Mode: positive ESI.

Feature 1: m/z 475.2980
• 123.042: 0.10
• 137.054: 0.09
• 181.086: 0.12
• 251.047: 0.85
• 252.048: 0.16
• 307.110: 1.00 [C16H20O4P+]
• 308.116: 0.11
• 363.172: 0.81 [C20H28O4P+]
• 364.175: 0.26
• 473.331: 0.08
Result: Likely formula C28H43O4P ([M+H]+, ion C28H44O4P+). Estimated probability 0.87. Retention 8.0 min.
Possible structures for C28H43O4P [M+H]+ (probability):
  bis(2,4-ditert-butylphenyl) hydrogen phosphate, CC(C)(C)c1ccc(OP(=O)(O)Oc2ccc(C(C)(C)C)cc2C(C)(C)C)c(C(C)(C)C)c1, p=0.44
  bis(2,6-ditert-butylphenyl) hydrogen phosphate, CC(C)(C)c1cccc(C(C)(C)C)c1OP(=O)(O)Oc1c(C(C)(C)C)cccc1C(C)(C)C, p=0.07
  bis(4-tert-butylphenyl) 2-ethylhexyl phosphate, CCCCC(CC)COP(=O)(Oc1ccc(C(C)(C)C)cc1)Oc1ccc(C(C)(C)C)cc1, p=0.04
  CC(C)(C)CC(C)(C)c1ccc(OP(=O)(O)Oc2ccc(C(C)(C)CC(C)(C)C)cc2)cc1, p=0.03
  none of these, p=0.42

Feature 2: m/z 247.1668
• 111.079: 0.07
• 124.087: 1.00 [C6H10N3+]
• 125.091: 0.10
• 148.087: 0.25 [C8H10N3+ (loss of C4H9N3)]
• 165.115: 0.06
Result: Ion formula probably C12H19N6+. Estimated probability 0.74. Retention 8.6 min.

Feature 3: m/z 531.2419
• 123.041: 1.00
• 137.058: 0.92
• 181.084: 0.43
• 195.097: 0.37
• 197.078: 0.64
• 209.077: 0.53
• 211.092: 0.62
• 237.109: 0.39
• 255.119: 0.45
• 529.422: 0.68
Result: Ion formula probably C25H39O12+. A better scan would help confirm this. Some main peaks are unassigned, so the spectrum may be mixed. Retention 8.7 min.

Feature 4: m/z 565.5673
• 123.042: 0.12
• 281.297: 0.24 [C18H37N2+]
• 282.280: 1.00 [C18H36NO+]
• 283.283: 0.22
• 299.304: 0.19 [C18H39N2O+]
• 309.325: 0.18 [C20H41N2+]
• 310.311: 0.92 [C20H40NO+]
• 311.314: 0.23
• 327.337: 0.22 [C20H43N2O+]
• 565.570: 0.08 [C36H73N2O2+ (precursor)]
Result: Likely N-[2-(hexadecanoylamino)ethyl]octadecanamide, CCCCCCCCCCCCCCCCCC(=O)NCCNC(=O)CCCCCCCCCCCCCCC or a close isomer (C36H72N2O2, [M+H]+). Class: Fatty Acyls. Estimated probability 0.75. Retention 9.1 min.
Possible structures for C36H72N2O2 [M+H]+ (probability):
  N-[2-(hexadecanoylamino)ethyl]octadecanamide, CCCCCCCCCCCCCCCCCC(=O)NCCNC(=O)CCCCCCCCCCCCCCC, p=0.75
  none of these, p=0.25

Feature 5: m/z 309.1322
• 83.084: 0.80
• 88.075: 0.48
• 97.063: 0.47 [C4H10NaO+]
• 123.081: 0.60 [C8H11O+]
• 137.057: 0.53
• 179.070: 0.49
• 237.111: 0.61
• 249.110: 0.92 [C12H18NaO4+ (loss of C2H4O2)]
• 307.152: 0.81
• 309.131: 1.00 [C14H22NaO6+ (precursor)]
Result: Ion formula probably C14H22NaO6+. A better scan would help confirm this. Estimated probability 0.68. Retention 9.1 min.

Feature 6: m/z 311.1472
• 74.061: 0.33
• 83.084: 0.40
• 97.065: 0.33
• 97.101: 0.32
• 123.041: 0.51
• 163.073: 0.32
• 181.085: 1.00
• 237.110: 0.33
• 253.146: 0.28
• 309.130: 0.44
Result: Ion formula probably C16H23O6+. A better scan would help confirm this. Retention 9.1 min.

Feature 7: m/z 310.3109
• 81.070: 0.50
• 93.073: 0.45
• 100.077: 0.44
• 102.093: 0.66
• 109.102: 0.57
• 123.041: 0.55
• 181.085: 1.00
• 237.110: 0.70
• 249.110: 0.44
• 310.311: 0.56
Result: Ion formula probably C20H40NO+. A better scan would help confirm this. Some main peaks are unassigned, so the spectrum may be mixed. Retention 9.2 min.

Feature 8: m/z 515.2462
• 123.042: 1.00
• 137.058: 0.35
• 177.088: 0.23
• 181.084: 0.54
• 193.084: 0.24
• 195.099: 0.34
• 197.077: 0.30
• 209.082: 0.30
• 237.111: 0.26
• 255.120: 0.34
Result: Ion formula probably C23H40NaO11+. A better scan would help confirm this. Estimated probability 0.64. Retention 9.5 min.

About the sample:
Sample origin: Ceratotherium simum simum
MS platform: maXis
Preparation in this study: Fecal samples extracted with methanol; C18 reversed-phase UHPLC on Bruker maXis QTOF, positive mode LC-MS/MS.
Extract: methanol
Material: feces
Method: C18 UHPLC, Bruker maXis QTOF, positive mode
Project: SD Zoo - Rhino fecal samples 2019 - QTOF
